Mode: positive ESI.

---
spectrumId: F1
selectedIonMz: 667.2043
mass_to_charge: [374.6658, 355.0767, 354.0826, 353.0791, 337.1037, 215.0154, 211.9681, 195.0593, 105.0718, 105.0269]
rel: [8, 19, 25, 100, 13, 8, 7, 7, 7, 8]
annotation: [null, null, null, null, null, null, null, "C8H12NaO4+", null, null]
Interpretation: Tentative composition C32H36NaO14+. This scan alone may not settle the call. Estimated probability 0.74. tR 322 s.

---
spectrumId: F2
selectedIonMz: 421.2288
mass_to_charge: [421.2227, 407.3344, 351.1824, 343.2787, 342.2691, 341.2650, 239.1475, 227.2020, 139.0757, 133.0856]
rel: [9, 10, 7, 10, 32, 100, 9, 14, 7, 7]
annotation: [null, null, null, null, null, "C18H38NaO4+", null, null, "C8H11O2+", "C6H13O3+"]
Interpretation: [M+Na]+ of C18H39O7P; best candidate, uncertain: Tri(butoxyethyl)phosphate, CCCCOCCOP(=O)(OCCOCCCC)OCCOCCCC. This scan alone may not settle the call. Estimated probability 0.67. tR 378 s.
Chance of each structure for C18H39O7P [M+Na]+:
- Tri(butoxyethyl)phosphate, CCCCOCCOP(=O)(OCCOCCCC)OCCOCCCC, p=67%
- none of these, p=33%

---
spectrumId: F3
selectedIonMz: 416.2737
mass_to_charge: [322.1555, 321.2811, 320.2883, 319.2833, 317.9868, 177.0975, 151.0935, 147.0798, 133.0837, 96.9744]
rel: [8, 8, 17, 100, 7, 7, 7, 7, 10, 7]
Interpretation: Tentative composition C23H39NNaO4+. Another ion of the same compound would help confirm this. tR 379 s.

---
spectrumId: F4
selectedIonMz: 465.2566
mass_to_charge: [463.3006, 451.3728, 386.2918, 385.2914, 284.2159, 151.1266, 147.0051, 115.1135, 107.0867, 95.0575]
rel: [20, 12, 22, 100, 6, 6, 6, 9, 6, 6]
annotation: [null, null, null, "C20H42NaO5+", null, null, null, null, "C8H11+", null]
Interpretation: Tentatively CCCCCCCCCCCCOCCOCCOCCOCCOP(=O)(O)O or a related isomer (C20H43O8P, [M+Na]+). Another ion of the same compound would help confirm this. Estimated probability 0.59. tR 382 s.

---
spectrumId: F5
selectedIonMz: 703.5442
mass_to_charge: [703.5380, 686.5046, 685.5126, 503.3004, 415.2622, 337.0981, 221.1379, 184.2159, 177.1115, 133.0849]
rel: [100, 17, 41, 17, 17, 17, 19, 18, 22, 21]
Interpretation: Tentative composition C35H76NO12+. The selected precursor is its M+1 isotope peak. Estimated probability 0.56. tR 403 s.

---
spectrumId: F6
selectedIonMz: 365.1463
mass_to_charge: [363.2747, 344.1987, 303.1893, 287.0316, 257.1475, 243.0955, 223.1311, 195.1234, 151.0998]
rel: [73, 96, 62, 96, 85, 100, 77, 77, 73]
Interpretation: Tentative composition C19H22N2NaO4+. Another ion of the same compound would help confirm this. tR 412 s.

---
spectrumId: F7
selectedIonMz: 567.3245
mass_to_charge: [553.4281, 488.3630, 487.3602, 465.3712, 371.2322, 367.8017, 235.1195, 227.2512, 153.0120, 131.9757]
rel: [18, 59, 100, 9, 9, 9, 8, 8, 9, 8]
annotation: [null, null, "C25H52NaO7+", null, null, null, null, null, null, null]
Interpretation: Tentatively CCCCCCCCCCCCCOCCOCCOCCOCCOCCOCCOS(=O)(=O)O or a related isomer (C25H52O10S, [M+Na]+). Likely class: Organic sulfuric acids and derivatives. Estimated probability 0.62. tR 418 s.
Chance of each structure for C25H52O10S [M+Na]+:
- CCCCCCCCCCCCCOCCOCCOCCOCCOCCOCCOS(=O)(=O)O, p=62%
- none of these, p=38%

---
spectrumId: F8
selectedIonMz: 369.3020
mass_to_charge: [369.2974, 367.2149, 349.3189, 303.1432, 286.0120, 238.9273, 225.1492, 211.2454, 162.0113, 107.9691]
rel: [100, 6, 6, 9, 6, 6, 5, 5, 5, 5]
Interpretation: Tentative composition C22H41O4+. This scan alone may not settle the call. tR 442 s.

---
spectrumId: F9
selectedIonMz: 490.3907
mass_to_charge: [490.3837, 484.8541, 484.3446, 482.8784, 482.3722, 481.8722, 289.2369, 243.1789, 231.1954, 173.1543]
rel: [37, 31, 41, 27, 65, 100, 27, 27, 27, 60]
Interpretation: Tentative composition C30H52NO4+. This scan alone may not settle the call. Much of the strong signal is not assigned to this ion. tR 483 s.

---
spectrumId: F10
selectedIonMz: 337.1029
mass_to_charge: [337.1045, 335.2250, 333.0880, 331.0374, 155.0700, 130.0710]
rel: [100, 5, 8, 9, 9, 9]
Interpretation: The ion is C18H18NaO5+. Another ion of the same compound would help confirm this. tR 498 s.

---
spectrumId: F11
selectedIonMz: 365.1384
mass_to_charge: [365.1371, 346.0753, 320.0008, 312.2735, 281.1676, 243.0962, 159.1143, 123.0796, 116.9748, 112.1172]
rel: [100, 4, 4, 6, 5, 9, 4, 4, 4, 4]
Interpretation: Tentative composition C20H22NaO5+. Another ion of the same compound would help confirm this. tR 500 s.

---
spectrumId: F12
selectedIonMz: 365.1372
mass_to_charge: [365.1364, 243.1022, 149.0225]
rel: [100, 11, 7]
annotation: ["C20H22NaO5+ (precursor)", "C15H15O3+", "C8H5O3+"]
Interpretation: [M+Na]+ of C20H22O5; best candidate, uncertain: Di(propylene glycol) dibenzoate, CC(COCC(C)OC(=O)c1ccccc1)OC(=O)c1ccccc1. Another ion of the same compound would help confirm this. Estimated probability 0.53. tR 510 s.

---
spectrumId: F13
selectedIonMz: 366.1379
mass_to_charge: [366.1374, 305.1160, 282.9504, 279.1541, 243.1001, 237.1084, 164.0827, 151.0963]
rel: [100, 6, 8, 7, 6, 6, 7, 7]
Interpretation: Tentative composition C20H22NaO5+. The selected precursor is its M+1 isotope peak. Estimated probability 0.54. tR 532 s.

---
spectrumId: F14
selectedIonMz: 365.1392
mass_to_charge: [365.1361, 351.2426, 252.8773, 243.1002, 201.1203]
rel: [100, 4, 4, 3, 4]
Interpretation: Tentative composition C20H22NaO5+. This scan alone may not settle the call. tR 540 s.

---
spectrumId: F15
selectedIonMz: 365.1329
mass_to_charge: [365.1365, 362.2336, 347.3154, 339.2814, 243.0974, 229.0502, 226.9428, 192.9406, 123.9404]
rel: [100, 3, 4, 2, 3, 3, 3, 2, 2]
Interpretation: Tentative composition C20H22NaO5+. This scan alone may not settle the call. tR 543 s.

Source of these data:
Organism: Homo sapiens
MS platform: maXis
Material: skin swab
Data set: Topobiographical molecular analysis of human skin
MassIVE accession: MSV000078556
